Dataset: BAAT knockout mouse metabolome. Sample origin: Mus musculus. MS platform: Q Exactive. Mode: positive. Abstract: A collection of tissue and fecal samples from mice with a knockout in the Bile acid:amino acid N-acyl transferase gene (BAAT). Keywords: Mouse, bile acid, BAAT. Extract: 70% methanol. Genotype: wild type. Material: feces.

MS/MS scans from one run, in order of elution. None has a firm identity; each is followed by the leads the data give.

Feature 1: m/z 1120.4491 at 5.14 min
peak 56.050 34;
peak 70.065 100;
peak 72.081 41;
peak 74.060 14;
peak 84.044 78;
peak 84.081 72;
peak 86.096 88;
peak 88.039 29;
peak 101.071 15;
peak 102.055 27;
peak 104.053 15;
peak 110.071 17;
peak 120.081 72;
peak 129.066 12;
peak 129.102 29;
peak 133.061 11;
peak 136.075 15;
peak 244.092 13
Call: Fragments with one fitting formula: 136.075 C8H10NO+, 129.102 C6H13N2O+, 129.066 C5H9N2O2+, 120.081 C8H10N+, 110.071 C5H8N3+, 102.055 C4H8NO2+, 101.071 C4H9N2O+, 88.039 C3H6NO2+, 86.096 C5H12N+, 84.081 C5H10N+, 84.044 C4H6NO+, 74.060 C3H8NO+, 72.081 C4H10N+, 70.065 C4H8N+, 56.050 C3H6N+.

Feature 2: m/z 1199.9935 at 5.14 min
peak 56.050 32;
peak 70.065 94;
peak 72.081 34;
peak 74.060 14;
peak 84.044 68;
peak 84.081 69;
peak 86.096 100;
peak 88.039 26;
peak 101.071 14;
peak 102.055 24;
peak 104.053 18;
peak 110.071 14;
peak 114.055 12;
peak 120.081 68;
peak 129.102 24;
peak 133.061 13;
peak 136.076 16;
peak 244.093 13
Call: Fragments with one fitting formula: 136.076 C8H10NO+, 129.102 C6H13N2O+, 120.081 C8H10N+, 114.055 C5H8NO2+, 110.071 C5H8N3+, 102.055 C4H8NO2+, 101.071 C4H9N2O+, 88.039 C3H6NO2+, 86.096 C5H12N+, 84.081 C5H10N+, 84.044 C4H6NO+, 74.060 C3H8NO+, 72.081 C4H10N+, 70.065 C4H8N+, 56.050 C3H6N+.

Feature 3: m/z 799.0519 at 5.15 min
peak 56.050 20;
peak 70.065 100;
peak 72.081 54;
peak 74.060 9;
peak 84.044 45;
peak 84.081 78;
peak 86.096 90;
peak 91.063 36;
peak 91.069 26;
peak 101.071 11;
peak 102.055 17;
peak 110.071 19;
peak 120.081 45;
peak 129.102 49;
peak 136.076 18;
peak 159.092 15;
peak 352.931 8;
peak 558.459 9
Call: Fragments with one fitting formula: 159.092 C10H11N2+, 136.076 C8H10NO+, 129.102 C6H13N2O+, 120.081 C8H10N+, 110.071 C5H8N3+, 102.055 C4H8NO2+, 101.071 C4H9N2O+, 86.096 C5H12N+, 84.081 C5H10N+, 84.044 C4H6NO+, 74.060 C3H8NO+, 72.081 C4H10N+, 70.065 C4H8N+, 56.050 C3H6N+.

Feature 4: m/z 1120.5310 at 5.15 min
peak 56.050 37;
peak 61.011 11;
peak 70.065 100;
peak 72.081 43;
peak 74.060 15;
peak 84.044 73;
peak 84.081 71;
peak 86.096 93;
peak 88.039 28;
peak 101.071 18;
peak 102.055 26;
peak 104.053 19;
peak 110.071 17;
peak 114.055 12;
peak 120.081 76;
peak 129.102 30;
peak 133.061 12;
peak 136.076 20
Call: Fragments with one fitting formula: 136.076 C8H10NO+, 129.102 C6H13N2O+, 120.081 C8H10N+, 114.055 C5H8NO2+, 110.071 C5H8N3+, 102.055 C4H8NO2+, 101.071 C4H9N2O+, 88.039 C3H6NO2+, 86.096 C5H12N+, 84.081 C5H10N+, 84.044 C4H6NO+, 74.060 C3H8NO+, 72.081 C4H10N+, 70.065 C4H8N+, 56.050 C3H6N+.

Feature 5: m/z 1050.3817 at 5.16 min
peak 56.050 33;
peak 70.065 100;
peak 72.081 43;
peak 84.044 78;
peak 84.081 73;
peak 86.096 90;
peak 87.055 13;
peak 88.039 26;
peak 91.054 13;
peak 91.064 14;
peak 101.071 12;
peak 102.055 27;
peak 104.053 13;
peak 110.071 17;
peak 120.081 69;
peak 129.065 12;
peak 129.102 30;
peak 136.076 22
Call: Fragments with one fitting formula: 136.076 C8H10NO+, 129.102 C6H13N2O+, 129.065 C5H9N2O2+, 120.081 C8H10N+, 110.071 C5H8N3+, 102.055 C4H8NO2+, 101.071 C4H9N2O+, 91.054 C7H7+, 88.039 C3H6NO2+, 87.055 C3H7N2O+, 86.096 C5H12N+, 84.081 C5H10N+, 84.044 C4H6NO+, 72.081 C4H10N+, 70.065 C4H8N+, 56.050 C3H6N+.

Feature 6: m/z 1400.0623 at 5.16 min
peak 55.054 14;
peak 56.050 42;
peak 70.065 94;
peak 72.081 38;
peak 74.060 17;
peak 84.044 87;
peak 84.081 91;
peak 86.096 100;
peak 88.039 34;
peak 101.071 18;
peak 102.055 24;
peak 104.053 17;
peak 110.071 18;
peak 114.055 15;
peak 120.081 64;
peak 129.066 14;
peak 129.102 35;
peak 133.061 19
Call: Fragments with one fitting formula: 129.102 C6H13N2O+, 129.066 C5H9N2O2+, 120.081 C8H10N+, 114.055 C5H8NO2+, 110.071 C5H8N3+, 102.055 C4H8NO2+, 101.071 C4H9N2O+, 88.039 C3H6NO2+, 86.096 C5H12N+, 84.081 C5H10N+, 84.044 C4H6NO+, 74.060 C3H8NO+, 72.081 C4H10N+, 70.065 C4H8N+, 56.050 C3H6N+, 55.054 C4H7+.

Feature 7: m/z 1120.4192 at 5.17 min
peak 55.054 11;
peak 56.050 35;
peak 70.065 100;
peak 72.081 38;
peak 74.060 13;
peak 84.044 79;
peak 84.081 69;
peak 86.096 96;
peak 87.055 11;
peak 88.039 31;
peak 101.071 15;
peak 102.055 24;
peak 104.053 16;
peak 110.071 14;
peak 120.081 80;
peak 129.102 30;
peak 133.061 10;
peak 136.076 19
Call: Fragments with one fitting formula: 136.076 C8H10NO+, 129.102 C6H13N2O+, 120.081 C8H10N+, 110.071 C5H8N3+, 102.055 C4H8NO2+, 101.071 C4H9N2O+, 88.039 C3H6NO2+, 87.055 C3H7N2O+, 86.096 C5H12N+, 84.081 C5H10N+, 84.044 C4H6NO+, 74.060 C3H8NO+, 72.081 C4H10N+, 70.065 C4H8N+, 56.050 C3H6N+, 55.054 C4H7+.

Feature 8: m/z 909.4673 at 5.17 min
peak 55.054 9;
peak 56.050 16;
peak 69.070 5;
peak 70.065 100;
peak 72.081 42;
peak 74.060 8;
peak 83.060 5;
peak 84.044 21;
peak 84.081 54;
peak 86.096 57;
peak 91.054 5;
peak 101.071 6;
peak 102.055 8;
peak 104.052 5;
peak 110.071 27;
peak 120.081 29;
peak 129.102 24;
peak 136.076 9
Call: Fragments with one fitting formula: 136.076 C8H10NO+, 129.102 C6H13N2O+, 120.081 C8H10N+, 110.071 C5H8N3+, 102.055 C4H8NO2+, 101.071 C4H9N2O+, 91.054 C7H7+, 86.096 C5H12N+, 84.081 C5H10N+, 84.044 C4H6NO+, 74.060 C3H8NO+, 72.081 C4H10N+, 70.065 C4H8N+, 56.050 C3H6N+, 55.054 C4H7+.
